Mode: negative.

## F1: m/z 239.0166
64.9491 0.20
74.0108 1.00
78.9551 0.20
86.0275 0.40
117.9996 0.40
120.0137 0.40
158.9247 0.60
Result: Likely Cystine, NC(CSSCC(N)C(=O)O)C(=O)O (C6H12N2O4S2, [M-H]-). Observed at 8.3 min.

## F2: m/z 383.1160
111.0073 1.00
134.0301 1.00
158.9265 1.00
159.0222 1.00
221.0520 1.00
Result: Ion formula probably C14H23O12-. This scan alone may not settle the call. Observed at 8.4 min.

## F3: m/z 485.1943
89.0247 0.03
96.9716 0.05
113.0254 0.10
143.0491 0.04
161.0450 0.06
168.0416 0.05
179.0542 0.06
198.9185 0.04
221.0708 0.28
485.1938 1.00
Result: Fragments with one fitting formula: 113.0254 C5H5O3-. Commonly read as 113.0254 (hexuronic acid or hexose fragment), though other structures fit. Observed at 8.5 min.

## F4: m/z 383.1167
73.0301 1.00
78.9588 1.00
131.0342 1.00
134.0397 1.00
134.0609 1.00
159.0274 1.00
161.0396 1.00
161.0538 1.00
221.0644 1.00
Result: Ion formula C14H23O12-; adduct and structure open. This scan alone may not settle the call. Much of the strong signal is not assigned to this ion. Observed at 8.5 min.

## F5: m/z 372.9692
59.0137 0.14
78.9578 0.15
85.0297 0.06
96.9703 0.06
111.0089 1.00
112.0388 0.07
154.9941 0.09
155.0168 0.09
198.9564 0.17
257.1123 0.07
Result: Fragments with one fitting formula: 111.0089 C5H3O3-, 85.0297 C4H5O2-, 59.0137 C2H3O2-. Observed at 8.6 min.

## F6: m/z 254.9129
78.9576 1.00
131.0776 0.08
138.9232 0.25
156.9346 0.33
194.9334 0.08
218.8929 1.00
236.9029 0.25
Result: Likely formula CH6O9P2S ([M-H]-, ion CH5O9P2S-). (p = 0.84) The spectrum may be mixed. Observed at 8.6 min.
Ranked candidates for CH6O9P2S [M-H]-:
- diphosphonomethanesulfonic acid, O=P(O)(O)C(P(=O)(O)O)S(=O)(=O)O, p=0.28
- other, p=0.72
Peaks:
- 236.9029 = CH3O8P2S-
- 218.8929 = CHO7P2S-
- 156.9346 = CH2O5PS-
- 78.9576 = O3P-

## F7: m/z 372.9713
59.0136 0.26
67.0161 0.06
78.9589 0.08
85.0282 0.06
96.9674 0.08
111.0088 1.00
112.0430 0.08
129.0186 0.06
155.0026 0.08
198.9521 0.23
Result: Fragments with one fitting formula: 111.0088 C5H3O3-, 59.0136 C2H3O2-. Observed at 8.6 min.

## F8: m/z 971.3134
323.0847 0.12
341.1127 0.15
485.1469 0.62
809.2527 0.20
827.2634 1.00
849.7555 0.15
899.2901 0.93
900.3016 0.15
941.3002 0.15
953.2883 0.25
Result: No confident match or formula. The spectrum may be mixed. Observed at 8.6 min.

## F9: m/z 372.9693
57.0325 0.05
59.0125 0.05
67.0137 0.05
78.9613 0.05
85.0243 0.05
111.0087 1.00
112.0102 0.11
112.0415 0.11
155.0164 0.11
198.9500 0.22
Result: Fragments with one fitting formula: 112.0415 C5H6NO2-, 111.0087 C5H3O3-, 59.0125 C2H3O2-. Observed at 8.6 min.

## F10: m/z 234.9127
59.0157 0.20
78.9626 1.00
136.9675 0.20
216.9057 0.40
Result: Reads as inorganic or metal-containing ion. (p = 0.80). Observed at 8.7 min.

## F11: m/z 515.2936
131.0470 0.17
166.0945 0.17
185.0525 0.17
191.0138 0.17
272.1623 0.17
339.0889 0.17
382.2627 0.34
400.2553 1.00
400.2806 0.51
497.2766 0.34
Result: Likely formula C21H40N8O7 ([M-H]-, ion C21H39N8O7-). This scan alone may not settle the call. (p = 0.90). Observed at 8.7 min.
Peaks:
- 400.2553 = C18H34N5O5-
- 382.2627 = C15H36N5O6-
- 131.0470 = C4H7N2O3-

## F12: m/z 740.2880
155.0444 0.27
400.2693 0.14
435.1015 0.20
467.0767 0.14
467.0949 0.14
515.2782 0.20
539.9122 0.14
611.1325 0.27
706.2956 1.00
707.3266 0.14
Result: Mass differences fit H2S to 706.2956. Candidate ion formulas, none certain: C31H51NO17P- 0.21. Observed at 8.7 min.

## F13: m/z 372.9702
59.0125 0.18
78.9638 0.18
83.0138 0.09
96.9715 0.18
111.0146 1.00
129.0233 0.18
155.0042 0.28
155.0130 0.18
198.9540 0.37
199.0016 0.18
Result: Fragments with one fitting formula: 83.0138 C4H3O2-, 59.0125 C2H3O2-. Observed at 8.7 min.

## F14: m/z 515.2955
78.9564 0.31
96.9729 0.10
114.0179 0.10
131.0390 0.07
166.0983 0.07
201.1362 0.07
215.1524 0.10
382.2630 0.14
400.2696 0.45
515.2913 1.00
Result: Ion formula C21H39N8O7-; adduct and structure open. This scan alone may not settle the call. (p = 0.95). Observed at 8.7 min.
Peaks:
- 515.2913 = precursor
- 382.2630 = C15H36N5O6-
- 166.0983 = C8H12N3O-

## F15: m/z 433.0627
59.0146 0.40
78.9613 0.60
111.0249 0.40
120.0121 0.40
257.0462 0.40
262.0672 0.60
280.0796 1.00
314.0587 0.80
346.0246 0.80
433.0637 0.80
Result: Fragments with one fitting formula: 59.0146 C2H3O2-. Observed at 8.8 min.

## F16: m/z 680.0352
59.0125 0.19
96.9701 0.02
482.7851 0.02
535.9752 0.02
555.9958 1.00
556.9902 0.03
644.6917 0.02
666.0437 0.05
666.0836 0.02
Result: Fragments with one fitting formula: 59.0125 C2H3O2-. Candidate ion formulas, none certain: C19H23NO24P- 0.14. Observed at 9.6 min.

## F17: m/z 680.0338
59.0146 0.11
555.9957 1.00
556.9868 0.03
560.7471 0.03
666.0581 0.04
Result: Fragments with one fitting formula: 59.0146 C2H3O2-. Candidate ion formulas, none certain: C19H23NO24P- 0.16. Observed at 9.6 min.

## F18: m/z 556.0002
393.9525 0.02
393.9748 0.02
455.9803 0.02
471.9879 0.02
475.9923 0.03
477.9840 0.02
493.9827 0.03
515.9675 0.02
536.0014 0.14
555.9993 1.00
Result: Reads as inorganic or metal-containing ion. (p = 0.65). Observed at 9.6 min.

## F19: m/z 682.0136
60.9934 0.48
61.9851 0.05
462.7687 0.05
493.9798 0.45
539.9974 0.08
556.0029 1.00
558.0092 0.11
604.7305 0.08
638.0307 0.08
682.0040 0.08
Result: Candidate ion formulas, none certain: C29H18NO15P2- 0.17. The spectrum may be mixed. Observed at 9.6 min.

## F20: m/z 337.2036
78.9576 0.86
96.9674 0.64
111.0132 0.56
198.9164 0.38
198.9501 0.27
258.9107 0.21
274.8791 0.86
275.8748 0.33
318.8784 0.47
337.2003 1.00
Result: Unassigned. Observed at 9.6 min.

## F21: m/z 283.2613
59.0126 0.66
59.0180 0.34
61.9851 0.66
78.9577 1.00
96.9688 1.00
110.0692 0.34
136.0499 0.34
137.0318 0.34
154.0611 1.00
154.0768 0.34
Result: Ion formula probably C18H35O2-. This scan alone may not settle the call. Observed at 9.7 min.

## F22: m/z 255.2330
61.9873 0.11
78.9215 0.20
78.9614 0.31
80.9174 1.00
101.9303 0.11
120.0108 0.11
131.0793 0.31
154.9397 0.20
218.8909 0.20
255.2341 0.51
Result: Ion formula probably C16H31O2-. This scan alone may not settle the call. Much of the strong signal is not assigned to this ion. Observed at 9.7 min.

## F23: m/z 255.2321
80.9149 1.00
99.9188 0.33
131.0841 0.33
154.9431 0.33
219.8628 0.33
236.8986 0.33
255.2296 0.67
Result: Ion formula C16H31O2-; adduct and structure open. This scan alone may not settle the call. Much of the strong signal is not assigned to this ion. Observed at 9.7 min.

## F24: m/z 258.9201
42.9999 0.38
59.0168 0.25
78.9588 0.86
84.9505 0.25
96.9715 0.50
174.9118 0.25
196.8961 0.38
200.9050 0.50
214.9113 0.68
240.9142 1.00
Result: Reads as inorganic or metal-containing ion. (p = 0.65). Observed at 9.8 min.

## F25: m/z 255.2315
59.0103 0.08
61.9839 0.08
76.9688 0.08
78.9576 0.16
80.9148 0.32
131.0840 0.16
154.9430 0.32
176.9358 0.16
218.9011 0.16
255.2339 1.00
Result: Ion formula C16H31O2-; adduct and structure open. This scan alone may not settle the call. Much of the strong signal is not assigned to this ion. Observed at 9.8 min.

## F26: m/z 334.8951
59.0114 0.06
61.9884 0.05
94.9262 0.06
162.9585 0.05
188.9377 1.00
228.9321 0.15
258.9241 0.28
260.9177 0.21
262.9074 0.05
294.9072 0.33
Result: Reads as inorganic or metal-containing ion. (p = 0.80). Observed at 10.2 min.

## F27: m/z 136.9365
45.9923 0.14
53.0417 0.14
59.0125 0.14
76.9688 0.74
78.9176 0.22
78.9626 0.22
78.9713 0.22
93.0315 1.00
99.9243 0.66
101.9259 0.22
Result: No confident match or formula. The spectrum may be mixed. Observed at 10.2 min.

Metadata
Organism: Homo sapiens
Mass spectrometer: ABI Sciex 6600 TripleTOF
Preparation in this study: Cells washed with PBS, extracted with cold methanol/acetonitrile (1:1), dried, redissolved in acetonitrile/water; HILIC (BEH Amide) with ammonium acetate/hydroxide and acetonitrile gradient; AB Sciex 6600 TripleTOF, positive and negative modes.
Genotype: circLARP2 knockout
Strain: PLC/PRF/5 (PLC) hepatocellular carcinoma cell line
Material: Cultured cells
Sample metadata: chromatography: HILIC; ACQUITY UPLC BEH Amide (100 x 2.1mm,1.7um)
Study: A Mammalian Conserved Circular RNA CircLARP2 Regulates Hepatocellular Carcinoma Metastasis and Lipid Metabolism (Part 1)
